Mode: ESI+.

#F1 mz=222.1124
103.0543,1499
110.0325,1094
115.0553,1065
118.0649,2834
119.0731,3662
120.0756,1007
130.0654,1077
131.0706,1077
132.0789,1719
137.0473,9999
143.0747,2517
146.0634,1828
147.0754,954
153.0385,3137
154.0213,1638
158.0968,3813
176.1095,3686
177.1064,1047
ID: Likely formula C12H15NO3 ([M+H]+, ion C12H16NO3+). Eluted at 0.7 min.
Peak formulas, by exact mass: 158.0968 C11H12N+ loss of CH2O2 + H2O; 137.0473 C7H7NO2+•; 131.0706 C6H11O3+ loss of C6H5N; 130.0654 C9H8N+ loss of C3H8O3; 119.0731 C8H9N+•; 118.0649 C8H8N+; 103.0543 C8H7+

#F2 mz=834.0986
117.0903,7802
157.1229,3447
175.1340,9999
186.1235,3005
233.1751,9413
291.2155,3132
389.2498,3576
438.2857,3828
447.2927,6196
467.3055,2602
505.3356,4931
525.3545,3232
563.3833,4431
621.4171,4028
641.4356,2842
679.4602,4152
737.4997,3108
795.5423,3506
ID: Small ions: 157.1229 C9H17O2+. No confident formula. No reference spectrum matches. Eluted at 9.9 min.

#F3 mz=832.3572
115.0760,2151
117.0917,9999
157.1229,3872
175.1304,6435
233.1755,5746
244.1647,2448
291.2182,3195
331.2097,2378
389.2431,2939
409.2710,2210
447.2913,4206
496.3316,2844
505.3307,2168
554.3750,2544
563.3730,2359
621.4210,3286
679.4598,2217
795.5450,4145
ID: Small ions: 157.1229 C9H17O2+, 117.0917 C6H13O2+, 115.0760 C6H11O2+. No confident formula. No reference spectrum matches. Eluted at 9.6 min.

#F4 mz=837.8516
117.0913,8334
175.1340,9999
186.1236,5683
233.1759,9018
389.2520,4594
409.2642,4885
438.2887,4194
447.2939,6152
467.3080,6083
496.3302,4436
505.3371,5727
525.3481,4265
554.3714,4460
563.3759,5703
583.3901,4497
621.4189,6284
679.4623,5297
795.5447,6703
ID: Small ions: 117.0913 C6H13O2+. No confident formula. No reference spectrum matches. Eluted at 11.0 min.

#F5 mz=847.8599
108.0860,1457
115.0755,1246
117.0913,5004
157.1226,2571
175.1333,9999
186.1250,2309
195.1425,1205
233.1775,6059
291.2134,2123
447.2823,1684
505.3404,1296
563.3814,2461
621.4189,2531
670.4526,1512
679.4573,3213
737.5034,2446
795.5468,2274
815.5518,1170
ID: Small ions: 157.1226 C9H17O2+, 117.0913 C6H13O2+, 115.0755 C6H11O2+. No confident formula. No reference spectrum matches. Eluted at 11.7 min.

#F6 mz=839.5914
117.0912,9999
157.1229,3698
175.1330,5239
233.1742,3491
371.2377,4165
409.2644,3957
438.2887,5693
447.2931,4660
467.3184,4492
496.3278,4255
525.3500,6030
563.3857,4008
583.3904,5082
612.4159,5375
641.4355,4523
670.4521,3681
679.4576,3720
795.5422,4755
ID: Small ions: 157.1229 C9H17O2+, 117.0912 C6H13O2+. No confident formula. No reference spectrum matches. Eluted at 9.6 min.

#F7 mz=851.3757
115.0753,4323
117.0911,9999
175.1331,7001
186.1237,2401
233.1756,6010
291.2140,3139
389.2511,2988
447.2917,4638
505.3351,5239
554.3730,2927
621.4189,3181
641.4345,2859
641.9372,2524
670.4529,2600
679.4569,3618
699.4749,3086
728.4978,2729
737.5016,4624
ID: Small ions: 117.0911 C6H13O2+, 115.0753 C6H11O2+. No confident formula. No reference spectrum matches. Eluted at 10.9 min.

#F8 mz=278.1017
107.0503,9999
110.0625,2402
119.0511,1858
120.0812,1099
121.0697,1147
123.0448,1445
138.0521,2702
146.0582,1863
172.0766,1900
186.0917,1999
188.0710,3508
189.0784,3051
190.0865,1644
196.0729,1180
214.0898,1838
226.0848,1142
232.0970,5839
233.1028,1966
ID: Ion formula probably C14H16NO5+. Eluted at 2.7 min.
Peak formulas, by exact mass: 232.0970 C13H14NO3+ loss of CH2O2; 196.0729 C10H12O4+•; 190.0865 C11H12NO2+ loss of C3H4O3; 189.0784 C11H11NO2+•; 188.0710 C11H10NO2+ loss of C3H6O3; 186.0917 C12H12NO+ loss of C2H4O4; 172.0766 C11H10NO+; 123.0448 C7H7O2+; 120.0812 C8H10N+

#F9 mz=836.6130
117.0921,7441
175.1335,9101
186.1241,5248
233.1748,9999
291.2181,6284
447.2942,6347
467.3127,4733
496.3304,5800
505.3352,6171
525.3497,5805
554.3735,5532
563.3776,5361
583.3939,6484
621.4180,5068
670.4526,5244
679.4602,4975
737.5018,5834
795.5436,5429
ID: No confident formula. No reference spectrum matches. Eluted at 10.3 min.

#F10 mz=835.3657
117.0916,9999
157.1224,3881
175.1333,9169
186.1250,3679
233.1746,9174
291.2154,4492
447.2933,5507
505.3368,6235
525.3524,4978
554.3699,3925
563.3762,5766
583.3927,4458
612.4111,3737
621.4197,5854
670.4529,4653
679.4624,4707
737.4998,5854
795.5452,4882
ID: Small ions: 157.1224 C9H17O2+, 117.0916 C6H13O2+. No confident formula. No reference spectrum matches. Eluted at 10.2 min.

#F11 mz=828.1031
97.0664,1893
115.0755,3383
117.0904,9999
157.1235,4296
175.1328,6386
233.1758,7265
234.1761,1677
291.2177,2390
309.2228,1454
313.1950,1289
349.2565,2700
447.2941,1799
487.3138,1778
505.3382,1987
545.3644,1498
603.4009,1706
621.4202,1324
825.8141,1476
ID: Small ions: 115.0755 C6H11O2+. No confident formula. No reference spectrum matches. Eluted at 9.6 min.

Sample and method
Organism or sample type: Mus musculus
Instrument: impact
Method: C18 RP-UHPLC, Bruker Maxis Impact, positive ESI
Health: healthy
Extract: methanol-water (1:1)
Material: caecum tissue
Data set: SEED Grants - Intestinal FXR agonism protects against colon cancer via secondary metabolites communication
